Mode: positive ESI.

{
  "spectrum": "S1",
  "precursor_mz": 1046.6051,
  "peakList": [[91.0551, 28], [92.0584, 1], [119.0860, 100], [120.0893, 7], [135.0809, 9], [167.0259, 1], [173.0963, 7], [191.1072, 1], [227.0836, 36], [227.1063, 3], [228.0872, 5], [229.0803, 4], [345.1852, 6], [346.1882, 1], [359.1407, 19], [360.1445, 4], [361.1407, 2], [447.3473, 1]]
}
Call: Low-mass fragments fit 135.0809 C9H11O+, 119.0860 C9H11+, 91.0551 C7H7+. Possible markers: 91.0551 (benzyl or tropylium). RT 16.0 min.

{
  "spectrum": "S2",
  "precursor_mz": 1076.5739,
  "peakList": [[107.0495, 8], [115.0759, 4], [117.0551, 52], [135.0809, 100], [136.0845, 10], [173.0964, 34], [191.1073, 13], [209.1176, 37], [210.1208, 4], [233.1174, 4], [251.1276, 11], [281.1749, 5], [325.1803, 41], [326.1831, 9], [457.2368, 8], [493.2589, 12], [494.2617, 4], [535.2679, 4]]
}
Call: Low-mass fragments fit 135.0809 C9H11O+, 117.0551 C5H9O3+, 107.0495 C7H7O+. RT 15.5 min.

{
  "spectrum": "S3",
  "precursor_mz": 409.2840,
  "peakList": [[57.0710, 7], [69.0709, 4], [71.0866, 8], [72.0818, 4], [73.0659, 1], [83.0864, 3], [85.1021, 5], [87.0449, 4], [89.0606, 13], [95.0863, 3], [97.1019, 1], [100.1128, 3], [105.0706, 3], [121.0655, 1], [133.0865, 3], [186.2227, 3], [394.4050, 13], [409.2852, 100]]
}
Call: Low-mass fragments fit 133.0865 C6H13O3+, 121.0655 C8H9O+, 105.0706 C8H9+, 100.1128 C6H14N+, 97.1019 C7H13+, 95.0863 C7H11+, 89.0606 C4H9O2+, 87.0449 C4H7O2+, 85.1021 C6H13+, 83.0864 C6H11+, 69.0709 C5H9+. Possible markers: 133.0865 (polyethylene glycol unit), 89.0606 (polyethylene glycol unit). RT 16.3 min.

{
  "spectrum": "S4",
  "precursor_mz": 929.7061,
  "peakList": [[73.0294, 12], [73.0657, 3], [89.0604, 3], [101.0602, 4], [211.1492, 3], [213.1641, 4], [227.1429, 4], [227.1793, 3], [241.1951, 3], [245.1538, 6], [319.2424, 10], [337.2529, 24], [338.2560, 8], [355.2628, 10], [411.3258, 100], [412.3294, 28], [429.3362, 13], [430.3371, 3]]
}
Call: Best ion formula, uncertain: C56H97O10+. (p = 0.81). RT 15.7 min.
Annotated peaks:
- 73.0294 = C3H5O2+
- 101.0602 = C5H9O2+
- 245.1538 = C16H21O2+
- 319.2424 = C24H31+
- 337.2529 = C24H33O+
- 355.2628 = C24H35O2+
- 411.3258 = C28H43O2+
- 429.3362 = C28H45O3+
Candidates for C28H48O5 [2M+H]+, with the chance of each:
- CC(C)COC(=O)CCC(C)C1CCC2C3C(O)CC4CC(O)CCC4(C)C3CC(O)C12C, p=10%
- CC(CCC(=O)OC(C)(C)C)C1CCC2C3C(O)CC4CC(O)CCC4(C)C3CC(O)C12C, p=4%
- CCC(C)OC(=O)CCC(C)C1CCC2C3C(O)CC4CC(O)CCC4(C)C3CC(O)C12C, p=4%
- other, p=82%

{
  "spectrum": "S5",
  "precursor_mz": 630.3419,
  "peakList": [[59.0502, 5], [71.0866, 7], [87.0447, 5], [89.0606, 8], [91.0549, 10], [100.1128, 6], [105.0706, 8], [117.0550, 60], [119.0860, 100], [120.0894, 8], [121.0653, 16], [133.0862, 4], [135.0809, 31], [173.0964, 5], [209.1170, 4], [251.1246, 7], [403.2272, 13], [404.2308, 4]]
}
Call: Low-mass fragments fit 135.0809 C9H11O+, 121.0653 C8H9O+, 119.0860 C9H11+, 117.0550 C5H9O3+, 105.0706 C8H9+, 100.1128 C6H14N+, 91.0549 C7H7+, 89.0606 C4H9O2+. RT 15.5 min.

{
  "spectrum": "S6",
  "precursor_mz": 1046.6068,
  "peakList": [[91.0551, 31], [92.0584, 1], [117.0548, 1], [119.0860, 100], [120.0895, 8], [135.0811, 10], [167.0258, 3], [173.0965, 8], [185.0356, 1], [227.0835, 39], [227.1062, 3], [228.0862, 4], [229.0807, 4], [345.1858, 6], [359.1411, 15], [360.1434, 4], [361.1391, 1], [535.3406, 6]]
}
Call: Low-mass fragments fit 135.0811 C9H11O+, 119.0860 C9H11+, 91.0551 C7H7+. Possible markers: 91.0551 (benzyl or tropylium). RT 15.6 min.

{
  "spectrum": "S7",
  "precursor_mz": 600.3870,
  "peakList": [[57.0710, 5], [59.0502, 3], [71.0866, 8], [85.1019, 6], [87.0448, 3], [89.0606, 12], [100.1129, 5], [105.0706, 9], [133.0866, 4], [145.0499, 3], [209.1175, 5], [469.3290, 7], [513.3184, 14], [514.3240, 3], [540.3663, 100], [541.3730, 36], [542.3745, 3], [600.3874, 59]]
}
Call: Best ion formula, uncertain: C33H55NNaO7+. (p = 0.53). RT 15.3 min.
Annotated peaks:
- 57.0710 = C4H9+
- 71.0866 = C5H11+
- 85.1019 = C6H13+
- 100.1129 = C6H14N+
- 105.0706 = C8H9+
- 209.1175 = C12H17O3+
- 469.3290 = C28H46NaO4+ (loss of C5H9NO3)
- 513.3184 = C29H46NaO6+ (loss of C4H9NO)
- 540.3663 = C31H51NNaO5+ (loss of C2H4O2)
- 541.3730 = C31H52NNaO5+•
- 600.3874 = C33H55NNaO7+ precursor

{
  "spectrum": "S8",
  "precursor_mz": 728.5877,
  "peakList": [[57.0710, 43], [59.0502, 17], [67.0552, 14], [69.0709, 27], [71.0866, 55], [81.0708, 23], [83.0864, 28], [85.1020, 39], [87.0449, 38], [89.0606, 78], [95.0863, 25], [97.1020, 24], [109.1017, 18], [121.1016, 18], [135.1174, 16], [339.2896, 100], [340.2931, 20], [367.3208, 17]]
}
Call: [M+NH4]+ of C38H78O11; a weak lead is CCCCCCCCCCCCCCCCCCOCCOCCOCCOCCOCCOCCOCCOCCOCCOCCO or something close to it. (p = 0.51). RT 16.2 min.
Annotated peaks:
- 57.0710 = C4H9+
- 59.0502 = C3H7O+
- 67.0552 = C5H7+
- 69.0709 = C5H9+
- 71.0866 = C5H11+
- 81.0708 = C6H9+
- 83.0864 = C6H11+
- 85.1020 = C6H13+
- 87.0449 = C4H7O2+
- 95.0863 = C7H11+
- 97.1020 = C7H13+
- 109.1017 = C8H13+
- 121.1016 = C9H13+
- 135.1174 = C10H15+
- 339.2896 = C21H39O3+
- 367.3208 = C23H43O3+
Candidates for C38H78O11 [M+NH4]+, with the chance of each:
- CCCCCCCCCCCCCCCCCCOCCOCCOCCOCCOCCOCCOCCOCCOCCOCCO, p=26%
- other, p=74%

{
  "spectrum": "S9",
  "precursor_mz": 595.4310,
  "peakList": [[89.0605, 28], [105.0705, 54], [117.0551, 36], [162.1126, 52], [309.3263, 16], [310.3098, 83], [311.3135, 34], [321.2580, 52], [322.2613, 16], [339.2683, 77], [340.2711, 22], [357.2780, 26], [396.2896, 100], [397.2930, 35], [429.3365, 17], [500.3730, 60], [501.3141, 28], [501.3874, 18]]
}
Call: Best ion formula, uncertain: C33H59N2O7+. Another ion of the same compound would help confirm this. (p = 0.63). RT 15.4 min.
Annotated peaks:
- 105.0705 = C8H9+
- 117.0551 = C5H9O3+
- 162.1126 = C7H16NO3+
- 309.3263 = C20H41N2+
- 310.3098 = C20H40NO+
- 321.2580 = C24H33+
- 357.2780 = C24H37O2+
- 396.2896 = C23H40O5+•
- 429.3365 = C28H45O3+ (loss of C5H14N2O4)
- 500.3730 = C31H50NO4+ (loss of C2H9NO3)

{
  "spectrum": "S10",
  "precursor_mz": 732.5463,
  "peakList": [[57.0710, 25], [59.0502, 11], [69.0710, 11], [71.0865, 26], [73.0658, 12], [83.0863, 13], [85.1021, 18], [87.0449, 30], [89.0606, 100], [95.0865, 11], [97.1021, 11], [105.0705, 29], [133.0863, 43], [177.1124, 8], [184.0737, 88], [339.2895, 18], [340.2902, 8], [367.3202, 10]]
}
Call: Low-mass fragments fit 133.0863 C6H13O3+, 105.0705 C8H9+, 97.1021 C7H13+, 95.0865 C7H11+, 89.0606 C4H9O2+, 87.0449 C4H7O2+, 85.1021 C6H13+, 83.0863 C6H11+, 73.0658 C4H9O+, 71.0865 C5H11+. Possible markers: 133.0863 (polyethylene glycol unit), 89.0606 (polyethylene glycol unit). RT 16.0 min.

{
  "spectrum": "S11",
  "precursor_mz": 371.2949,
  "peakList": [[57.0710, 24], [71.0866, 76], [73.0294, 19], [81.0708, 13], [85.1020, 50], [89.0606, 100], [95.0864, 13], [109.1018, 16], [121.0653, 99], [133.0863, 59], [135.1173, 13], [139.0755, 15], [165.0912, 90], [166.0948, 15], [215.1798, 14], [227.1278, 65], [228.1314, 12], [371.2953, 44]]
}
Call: Low-mass fragments fit 135.1173 C10H15+, 133.0863 C6H13O3+, 121.0653 C8H9O+, 109.1018 C8H13+, 95.0864 C7H11+, 89.0606 C4H9O2+, 85.1020 C6H13+, 81.0708 C6H9+. Possible markers: 133.0863 (polyethylene glycol unit), 89.0606 (polyethylene glycol unit). RT 15.8 min.

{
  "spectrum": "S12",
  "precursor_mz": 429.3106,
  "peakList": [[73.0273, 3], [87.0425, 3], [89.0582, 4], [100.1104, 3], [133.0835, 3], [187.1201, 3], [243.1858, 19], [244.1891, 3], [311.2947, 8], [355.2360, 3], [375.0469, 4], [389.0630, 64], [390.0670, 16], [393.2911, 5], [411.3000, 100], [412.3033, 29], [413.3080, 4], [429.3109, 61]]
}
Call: Best ion formula, uncertain: C26H41N2O3+. (p = 0.83). RT 16.0 min.
Annotated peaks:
- 243.1858 = C16H23N2+ (loss of C10H18O3)
- 393.2911 = C26H37N2O+ (loss of 2 H2O)
- 411.3000 = C26H39N2O2+ (loss of H2O)
- 429.3109 = C26H41N2O3+ precursor

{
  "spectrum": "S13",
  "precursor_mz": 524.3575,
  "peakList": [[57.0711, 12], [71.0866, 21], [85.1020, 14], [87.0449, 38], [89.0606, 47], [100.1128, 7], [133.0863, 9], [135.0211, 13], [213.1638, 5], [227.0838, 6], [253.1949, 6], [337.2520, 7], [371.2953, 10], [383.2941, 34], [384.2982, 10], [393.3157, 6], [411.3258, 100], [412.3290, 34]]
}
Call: Best ion formula, uncertain: C29H50NO7+. (p = 0.82). RT 15.9 min.
Annotated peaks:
- 71.0866 = C5H11+
- 85.1020 = C6H13+
- 87.0449 = C4H7O2+
- 100.1128 = C6H14N+
- 213.1638 = C16H21+
- 253.1949 = C19H25+
- 371.2953 = C25H39O2+ (loss of C4H11NO5)
- 383.2941 = C26H39O2+ (loss of C3H11NO5)
- 393.3157 = C28H41O+ (loss of CH9NO6)
- 411.3258 = C28H43O2+ (loss of CH7NO5)

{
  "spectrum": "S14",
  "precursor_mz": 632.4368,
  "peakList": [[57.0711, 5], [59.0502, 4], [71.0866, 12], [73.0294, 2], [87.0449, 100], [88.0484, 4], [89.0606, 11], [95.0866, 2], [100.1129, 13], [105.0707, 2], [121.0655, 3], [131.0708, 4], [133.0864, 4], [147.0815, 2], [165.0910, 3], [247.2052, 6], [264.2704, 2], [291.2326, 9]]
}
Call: Likely CCCCCCCCCc1ccc(OCCOCCOCCOCCOCCOCCOCCOCCOC(C)=O)cc1 (C33H58O10, [M+NH4]+). (p = 0.70). RT 16.4 min.
Annotated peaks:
- 71.0866 = C5H11+ (*CCCCC)
- 87.0449 = C4H7O2+ (*CCOC(C)=O)
- 89.0606 = C4H9O2+ (*CCOC(C)=O)
- 133.0864 = C6H13O3+ (*CCOCCOC(C)=O)
- 247.2052 = C17H27O+ (*CCOc1ccc(CCCCCCCCC)cc1)
- 291.2326 = C19H31O2+ (*CCOCCOc1ccc(CCCCCCCCC)cc1)
Candidates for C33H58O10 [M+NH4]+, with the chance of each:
- CCCCCCCCCc1ccc(OCCOCCOCCOCCOCCOCCOCCOCCOC(C)=O)cc1, p=70%
- CCCCCCCCCc1ccc(OCCOCCOCCOCCOCCOCCOCCOCCC(=O)OC)cc1, p=4%
- other, p=26%

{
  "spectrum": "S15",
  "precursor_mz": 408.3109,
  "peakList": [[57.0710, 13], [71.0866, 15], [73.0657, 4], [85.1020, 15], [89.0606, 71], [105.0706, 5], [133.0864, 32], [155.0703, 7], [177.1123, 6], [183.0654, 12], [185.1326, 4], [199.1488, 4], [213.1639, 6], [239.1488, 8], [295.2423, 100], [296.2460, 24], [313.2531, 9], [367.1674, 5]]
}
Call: Best ion formula, uncertain: C24H42NO4+. (p = 0.88). RT 15.3 min.
Annotated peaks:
- 57.0710 = C4H9+
- 71.0866 = C5H11+
- 73.0657 = C4H9O+
- 85.1020 = C6H13+
- 105.0706 = C8H9+
- 155.0703 = C8H11O3+
- 183.0654 = C9H11O4+
- 185.1326 = C14H17+
- 199.1488 = C15H19+
- 213.1639 = C16H21+ (loss of C8H21NO4)
- 295.2423 = C22H31+ (loss of C2H11NO4)
- 313.2531 = C22H33O+ (loss of C2H9NO3)

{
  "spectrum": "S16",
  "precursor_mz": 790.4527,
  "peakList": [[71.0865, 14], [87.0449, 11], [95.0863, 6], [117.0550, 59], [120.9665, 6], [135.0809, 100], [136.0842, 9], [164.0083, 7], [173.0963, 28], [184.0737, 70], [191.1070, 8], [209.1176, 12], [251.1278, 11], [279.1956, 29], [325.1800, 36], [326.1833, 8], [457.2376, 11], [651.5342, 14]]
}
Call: Low-mass fragments fit 135.0809 C9H11O+, 117.0550 C5H9O3+, 95.0863 C7H11+, 87.0449 C4H7O2+, 71.0865 C5H11+. RT 16.0 min.

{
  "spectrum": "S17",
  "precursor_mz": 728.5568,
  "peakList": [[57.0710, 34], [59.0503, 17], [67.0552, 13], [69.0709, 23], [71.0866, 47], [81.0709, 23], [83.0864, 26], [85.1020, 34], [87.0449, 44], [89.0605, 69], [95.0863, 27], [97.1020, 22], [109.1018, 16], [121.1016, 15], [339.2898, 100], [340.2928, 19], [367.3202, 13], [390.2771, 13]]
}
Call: Probably PE O-36:3, C41H78NO7P, as [M+H]+. (p = 0.89). RT 16.2 min.
Annotated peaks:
- 57.0710 = C4H9+
- 59.0503 = C3H7O+
- 67.0552 = C5H7+
- 69.0709 = C5H9+
- 71.0866 = C5H11+
- 81.0709 = C6H9+
- 83.0864 = C6H11+
- 85.1020 = C6H13+
- 87.0449 = C4H7O2+
- 95.0863 = C7H11+
- 97.1020 = C7H13+
- 109.1018 = C8H13+
- 121.1016 = C9H13+
- 339.2898 = C21H39O3+
- 367.3202 = C23H43O3+
- 390.2771 = C20H41NO4P+

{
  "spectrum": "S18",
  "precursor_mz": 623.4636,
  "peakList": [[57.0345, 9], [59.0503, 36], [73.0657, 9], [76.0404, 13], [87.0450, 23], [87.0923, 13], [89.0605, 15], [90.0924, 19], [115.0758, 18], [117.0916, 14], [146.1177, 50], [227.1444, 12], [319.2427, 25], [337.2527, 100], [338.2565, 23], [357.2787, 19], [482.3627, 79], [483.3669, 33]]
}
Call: Best ion formula, uncertain: C35H63N2O7+. (p = 0.84). RT 15.9 min.
Annotated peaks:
- 57.0345 = C3H5O+
- 59.0503 = C3H7O+
- 73.0657 = C4H9O+
- 76.0404 = C2H6NO2+
- 87.0450 = C4H7O2+
- 87.0923 = C4H11N2+
- 90.0924 = C4H12NO+
- 115.0758 = C6H11O2+
- 117.0916 = C6H13O2+
- 146.1177 = C7H16NO2+
- 227.1444 = C16H19O+
- 319.2427 = C24H31+
- 337.2527 = C24H33O+
- 357.2787 = C24H37O2+
- 482.3627 = C28H50O6+•

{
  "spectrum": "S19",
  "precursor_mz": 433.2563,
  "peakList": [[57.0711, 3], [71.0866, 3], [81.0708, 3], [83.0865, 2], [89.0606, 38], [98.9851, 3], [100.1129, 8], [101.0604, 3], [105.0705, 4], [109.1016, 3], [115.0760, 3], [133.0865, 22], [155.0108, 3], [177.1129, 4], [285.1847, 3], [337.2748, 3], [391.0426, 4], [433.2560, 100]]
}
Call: Ion C23H38NaO6+, likely [M+Na]+ of C23H38O6; structure open. Another ion of the same compound would help confirm this. (p = 0.72). RT 15.3 min.
Annotated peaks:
- 71.0866 = C5H11+
- 81.0708 = C6H9+
- 83.0865 = C6H11+
- 101.0604 = C5H9O2+
- 105.0705 = C8H9+
- 109.1016 = C8H13+
- 115.0760 = C6H11O2+
- 285.1847 = C17H26NaO2+ (loss of C6H12O4)
- 337.2748 = C21H37O3+ (loss of C2HNaO3)
- 433.2560 = C23H38NaO6+ precursor

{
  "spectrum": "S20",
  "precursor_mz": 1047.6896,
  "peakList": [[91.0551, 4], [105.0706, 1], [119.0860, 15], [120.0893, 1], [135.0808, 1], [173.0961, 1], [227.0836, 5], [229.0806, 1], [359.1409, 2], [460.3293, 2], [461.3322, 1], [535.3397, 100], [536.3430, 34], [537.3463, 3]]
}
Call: The ion is C64H96NaO10+. Another ion of the same compound would help confirm this. Much of the strong signal is not assigned to this ion. RT 15.7 min.

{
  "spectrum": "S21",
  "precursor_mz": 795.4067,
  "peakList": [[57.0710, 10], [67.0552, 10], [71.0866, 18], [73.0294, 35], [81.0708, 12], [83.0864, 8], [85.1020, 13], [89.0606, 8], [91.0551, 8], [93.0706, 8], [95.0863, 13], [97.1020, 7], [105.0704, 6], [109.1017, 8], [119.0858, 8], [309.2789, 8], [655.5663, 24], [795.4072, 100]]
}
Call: Low-mass fragments fit 119.0858 C9H11+, 109.1017 C8H13+, 105.0704 C8H9+, 97.1020 C7H13+, 95.0863 C7H11+, 93.0706 C7H9+, 91.0551 C7H7+, 89.0606 C4H9O2+, 85.1020 C6H13+, 83.0864 C6H11+, 81.0708 C6H9+, 73.0294 C3H5O2+, 67.0552 C5H7+. Possible markers: 91.0551 (benzyl or tropylium), 89.0606 (polyethylene glycol unit). RT 16.0 min.

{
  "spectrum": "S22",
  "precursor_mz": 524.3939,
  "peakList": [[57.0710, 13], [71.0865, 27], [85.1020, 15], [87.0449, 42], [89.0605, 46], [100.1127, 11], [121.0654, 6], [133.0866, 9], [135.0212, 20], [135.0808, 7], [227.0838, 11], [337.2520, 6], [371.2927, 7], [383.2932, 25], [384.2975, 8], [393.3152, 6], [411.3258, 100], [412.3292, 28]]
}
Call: Best ion formula, uncertain: C30H54NO6+. Likely class: Steroids and steroid derivatives. (p = 0.84). RT 15.9 min.
Annotated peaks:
- 71.0865 = C5H11+
- 85.1020 = C6H13+
- 87.0449 = C4H7O2+
- 121.0654 = C8H9O+
- 135.0808 = C9H11O+
- 393.3152 = C28H41O+ (loss of C2H13NO5)
- 411.3258 = C28H43O2+ (loss of C2H11NO4)

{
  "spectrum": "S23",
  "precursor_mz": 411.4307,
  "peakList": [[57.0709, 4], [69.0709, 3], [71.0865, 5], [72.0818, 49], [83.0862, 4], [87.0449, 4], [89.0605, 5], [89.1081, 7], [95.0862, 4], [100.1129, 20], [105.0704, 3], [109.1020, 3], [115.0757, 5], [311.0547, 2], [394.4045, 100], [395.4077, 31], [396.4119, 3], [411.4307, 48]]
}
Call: Ion C26H55N2O+, likely [M+H]+ of C26H54N2O; structure open. (p = 0.90). RT 16.1 min.
Annotated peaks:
- 71.0865 = C5H11+
- 72.0818 = C4H10N+
- 83.0862 = C6H11+
- 89.1081 = C4H13N2+
- 95.0862 = C7H11+
- 100.1129 = C6H14N+
- 394.4045 = C26H52NO+ (loss of NH3)
- 411.4307 = C26H55N2O+ precursor
Candidates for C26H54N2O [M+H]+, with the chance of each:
- N-(4-aminobutyl)docosanamide, CCCCCCCCCCCCCCCCCCCCCC(=O)NCCCCN (in silico), p=11%
- CCCCCCCCCCCCCCCCCCCCCCC(=O)NCCCN (in silico), p=5%
- other, p=84%

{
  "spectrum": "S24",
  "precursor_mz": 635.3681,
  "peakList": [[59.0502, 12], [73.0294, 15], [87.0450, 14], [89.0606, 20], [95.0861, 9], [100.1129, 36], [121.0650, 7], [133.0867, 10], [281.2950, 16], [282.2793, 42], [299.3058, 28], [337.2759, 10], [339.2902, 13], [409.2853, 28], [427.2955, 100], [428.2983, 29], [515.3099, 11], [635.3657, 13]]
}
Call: Low-mass fragments fit 133.0867 C6H13O3+, 121.0650 C8H9O+, 100.1129 C6H14N+, 95.0861 C7H11+, 89.0606 C4H9O2+, 87.0450 C4H7O2+. Possible markers: 89.0606 (polyethylene glycol unit). RT 16.1 min.

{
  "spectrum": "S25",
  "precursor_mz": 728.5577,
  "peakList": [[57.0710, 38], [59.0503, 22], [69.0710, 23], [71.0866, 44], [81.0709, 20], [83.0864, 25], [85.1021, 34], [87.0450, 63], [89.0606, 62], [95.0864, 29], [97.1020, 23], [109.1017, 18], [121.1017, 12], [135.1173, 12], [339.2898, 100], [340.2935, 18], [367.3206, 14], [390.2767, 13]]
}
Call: Probably PE O-36:3, C41H78NO7P, as [M+H]+. (p = 0.89). RT 15.4 min.
Annotated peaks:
- 59.0503 = C3H7O+
- 69.0710 = C5H9+
- 71.0866 = C5H11+
- 81.0709 = C6H9+
- 83.0864 = C6H11+
- 85.1021 = C6H13+
- 87.0450 = C4H7O2+
- 95.0864 = C7H11+
- 97.1020 = C7H13+
- 109.1017 = C8H13+
- 121.1017 = C9H13+
- 135.1173 = C10H15+
- 339.2898 = C21H39O3+
- 367.3206 = C23H43O3+
- 390.2767 = C20H41NO4P+

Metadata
Organism: Fusarium fujikuroi
Mass spectrometer: Q Exactive
Sample: medium: low-nitrogen ICI medium (6 mM NH4NO3); material: culture extract; treatment: conditioned medium of R. solanacearum GMI1000 (ralsolamycin producer)
Project: Fusarium
